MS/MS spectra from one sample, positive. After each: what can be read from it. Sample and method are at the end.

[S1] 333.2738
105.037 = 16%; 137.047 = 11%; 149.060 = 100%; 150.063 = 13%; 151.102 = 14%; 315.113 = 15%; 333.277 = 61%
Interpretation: Ion formula probably C20H38NaO2+. Another ion of the same compound would help confirm this. Elutes at 501 s.

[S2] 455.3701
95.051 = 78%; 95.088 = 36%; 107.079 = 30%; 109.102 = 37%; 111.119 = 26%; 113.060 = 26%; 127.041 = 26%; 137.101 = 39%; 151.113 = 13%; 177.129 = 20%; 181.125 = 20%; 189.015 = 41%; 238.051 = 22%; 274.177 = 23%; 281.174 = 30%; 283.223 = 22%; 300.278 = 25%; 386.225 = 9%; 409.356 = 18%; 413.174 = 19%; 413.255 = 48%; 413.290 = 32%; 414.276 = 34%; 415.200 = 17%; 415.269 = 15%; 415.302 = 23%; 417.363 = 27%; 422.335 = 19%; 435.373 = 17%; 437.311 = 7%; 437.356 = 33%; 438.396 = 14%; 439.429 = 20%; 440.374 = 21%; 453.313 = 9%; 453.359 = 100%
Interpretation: Small ions: 151.113 C10H15O+, 109.102 C8H13+, 95.051 C6H7O+. Elutes at 503 s.

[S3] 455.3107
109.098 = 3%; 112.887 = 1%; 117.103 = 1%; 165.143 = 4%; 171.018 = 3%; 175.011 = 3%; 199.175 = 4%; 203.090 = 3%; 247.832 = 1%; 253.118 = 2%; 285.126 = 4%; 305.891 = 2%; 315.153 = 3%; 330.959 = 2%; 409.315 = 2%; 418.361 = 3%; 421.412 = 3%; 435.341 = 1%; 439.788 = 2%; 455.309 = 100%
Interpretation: Ion formula C27H44NaO4+; adduct and structure open. Another ion of the same compound would help confirm this. Elutes at 534 s.

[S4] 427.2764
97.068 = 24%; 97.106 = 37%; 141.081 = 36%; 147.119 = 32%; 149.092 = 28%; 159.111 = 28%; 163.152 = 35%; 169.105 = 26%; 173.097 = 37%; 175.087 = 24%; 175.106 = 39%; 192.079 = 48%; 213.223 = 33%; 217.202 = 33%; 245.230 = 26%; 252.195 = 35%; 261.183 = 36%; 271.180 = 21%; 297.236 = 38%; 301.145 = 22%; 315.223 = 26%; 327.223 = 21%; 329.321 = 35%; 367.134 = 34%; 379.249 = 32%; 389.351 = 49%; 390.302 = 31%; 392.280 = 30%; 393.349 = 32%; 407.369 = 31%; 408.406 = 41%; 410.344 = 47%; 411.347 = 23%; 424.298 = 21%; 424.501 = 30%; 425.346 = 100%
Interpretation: Ion formula probably C25H40NaO4+. Another ion of the same compound would help confirm this. Some main peaks are unassigned, so the spectrum may be mixed. Elutes at 511 s.

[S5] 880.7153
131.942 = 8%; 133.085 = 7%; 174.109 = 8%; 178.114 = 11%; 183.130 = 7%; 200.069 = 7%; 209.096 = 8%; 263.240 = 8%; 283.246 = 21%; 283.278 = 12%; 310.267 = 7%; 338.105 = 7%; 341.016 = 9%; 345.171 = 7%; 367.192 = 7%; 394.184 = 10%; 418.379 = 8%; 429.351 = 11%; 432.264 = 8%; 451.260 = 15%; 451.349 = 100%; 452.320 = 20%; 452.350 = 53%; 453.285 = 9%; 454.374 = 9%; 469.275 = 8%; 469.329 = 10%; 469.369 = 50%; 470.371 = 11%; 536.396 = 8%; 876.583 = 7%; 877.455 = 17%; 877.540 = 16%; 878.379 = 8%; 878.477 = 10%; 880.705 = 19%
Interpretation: Ion formula probably C58H96NaO4+. What was isolated is the M+1 isotope of that ion. Elutes at 517 s.

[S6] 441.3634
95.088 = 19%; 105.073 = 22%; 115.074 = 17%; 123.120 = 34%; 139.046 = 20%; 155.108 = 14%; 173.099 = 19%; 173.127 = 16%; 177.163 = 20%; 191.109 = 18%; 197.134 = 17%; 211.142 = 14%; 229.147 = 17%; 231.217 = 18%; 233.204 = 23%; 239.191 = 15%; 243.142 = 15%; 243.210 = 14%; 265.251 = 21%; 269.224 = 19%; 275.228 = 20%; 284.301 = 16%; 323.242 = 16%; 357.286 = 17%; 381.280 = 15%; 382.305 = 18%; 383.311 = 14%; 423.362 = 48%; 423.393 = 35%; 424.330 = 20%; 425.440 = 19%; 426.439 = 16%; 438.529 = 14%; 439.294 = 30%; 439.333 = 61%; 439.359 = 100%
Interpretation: Small ions: 155.108 C9H15O2+. Elutes at 495 s.

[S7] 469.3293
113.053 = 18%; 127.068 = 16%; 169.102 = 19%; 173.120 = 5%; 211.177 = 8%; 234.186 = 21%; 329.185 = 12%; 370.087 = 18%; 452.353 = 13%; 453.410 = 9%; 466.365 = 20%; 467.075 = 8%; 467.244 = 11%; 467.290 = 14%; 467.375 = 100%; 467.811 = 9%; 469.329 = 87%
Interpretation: Ion formula C28H46NaO4+; adduct and structure open. Another ion of the same compound would help confirm this. Some main peaks are unassigned, so the spectrum may be mixed. Elutes at 542 s.

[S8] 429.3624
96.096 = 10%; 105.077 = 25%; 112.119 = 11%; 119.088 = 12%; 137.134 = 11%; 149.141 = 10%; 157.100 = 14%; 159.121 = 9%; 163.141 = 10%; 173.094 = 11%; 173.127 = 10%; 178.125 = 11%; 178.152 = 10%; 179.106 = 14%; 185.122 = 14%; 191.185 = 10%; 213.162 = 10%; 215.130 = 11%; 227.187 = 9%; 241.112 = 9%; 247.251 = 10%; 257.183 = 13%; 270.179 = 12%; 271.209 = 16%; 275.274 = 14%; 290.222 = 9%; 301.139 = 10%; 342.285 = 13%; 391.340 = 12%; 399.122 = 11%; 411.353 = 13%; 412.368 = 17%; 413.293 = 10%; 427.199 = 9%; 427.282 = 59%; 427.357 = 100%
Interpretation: Mass differences fit H2O to 411.353. Small ions: 149.141 C5H17N4O+. Elutes at 508 s.

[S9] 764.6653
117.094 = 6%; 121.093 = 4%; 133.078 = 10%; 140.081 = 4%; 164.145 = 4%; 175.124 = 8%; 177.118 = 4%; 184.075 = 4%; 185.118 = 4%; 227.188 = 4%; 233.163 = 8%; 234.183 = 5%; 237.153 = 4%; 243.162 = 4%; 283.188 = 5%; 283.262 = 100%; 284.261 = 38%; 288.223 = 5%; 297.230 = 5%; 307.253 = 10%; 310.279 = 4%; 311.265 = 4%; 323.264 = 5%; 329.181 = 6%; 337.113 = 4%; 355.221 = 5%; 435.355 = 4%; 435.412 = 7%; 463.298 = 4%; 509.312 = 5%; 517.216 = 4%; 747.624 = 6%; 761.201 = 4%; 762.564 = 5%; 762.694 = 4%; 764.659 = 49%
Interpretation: Ion formula probably C43H90NO9+. This scan alone may not settle the call. Estimated probability 0.70. Elutes at 559 s.

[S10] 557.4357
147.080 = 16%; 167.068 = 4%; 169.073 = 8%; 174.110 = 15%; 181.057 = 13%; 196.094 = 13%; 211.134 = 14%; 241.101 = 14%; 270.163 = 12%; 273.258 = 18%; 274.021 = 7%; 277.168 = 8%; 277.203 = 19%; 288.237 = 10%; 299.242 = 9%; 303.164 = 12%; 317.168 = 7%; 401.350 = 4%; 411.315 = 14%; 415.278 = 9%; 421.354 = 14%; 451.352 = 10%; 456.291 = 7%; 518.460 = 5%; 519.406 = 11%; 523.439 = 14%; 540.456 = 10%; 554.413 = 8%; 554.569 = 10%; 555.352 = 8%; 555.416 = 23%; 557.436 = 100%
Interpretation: Ion formula probably C30H62NaO7+. Another ion of the same compound would help confirm this. Elutes at 514 s.

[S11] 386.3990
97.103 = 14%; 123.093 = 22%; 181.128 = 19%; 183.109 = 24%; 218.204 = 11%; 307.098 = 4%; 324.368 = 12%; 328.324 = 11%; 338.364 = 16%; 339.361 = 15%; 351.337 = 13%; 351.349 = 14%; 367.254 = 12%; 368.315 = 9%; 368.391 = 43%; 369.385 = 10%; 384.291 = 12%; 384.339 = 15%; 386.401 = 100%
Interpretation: Ion formula C24H52NO2+; adduct and structure open. Elutes at 470 s.

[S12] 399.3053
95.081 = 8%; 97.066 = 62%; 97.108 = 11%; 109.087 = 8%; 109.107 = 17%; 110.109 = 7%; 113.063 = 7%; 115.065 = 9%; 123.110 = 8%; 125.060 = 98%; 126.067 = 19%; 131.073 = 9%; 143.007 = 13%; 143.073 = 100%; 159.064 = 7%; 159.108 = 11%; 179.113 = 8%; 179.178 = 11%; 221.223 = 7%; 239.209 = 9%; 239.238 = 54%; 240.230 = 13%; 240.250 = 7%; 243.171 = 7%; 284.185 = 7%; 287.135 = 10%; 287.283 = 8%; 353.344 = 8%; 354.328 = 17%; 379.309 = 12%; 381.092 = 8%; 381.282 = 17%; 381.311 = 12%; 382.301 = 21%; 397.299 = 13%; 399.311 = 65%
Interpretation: Ion formula probably C23H43O5+. This scan alone may not settle the call. Elutes at 463 s.

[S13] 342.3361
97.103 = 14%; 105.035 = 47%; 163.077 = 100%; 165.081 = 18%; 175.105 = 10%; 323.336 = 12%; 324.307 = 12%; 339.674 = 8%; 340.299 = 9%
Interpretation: Candidate ion formulas, none certain: C21H44NO2+, score 0.49. Elutes at 489 s.

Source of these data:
Species: Homo sapiens
Instrument: maXis
Extract: 80% methanol
Clinical group: deceased
Method: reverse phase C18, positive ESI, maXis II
Treatment: decomposition of donor body outdoors
Material: skin swab
Project: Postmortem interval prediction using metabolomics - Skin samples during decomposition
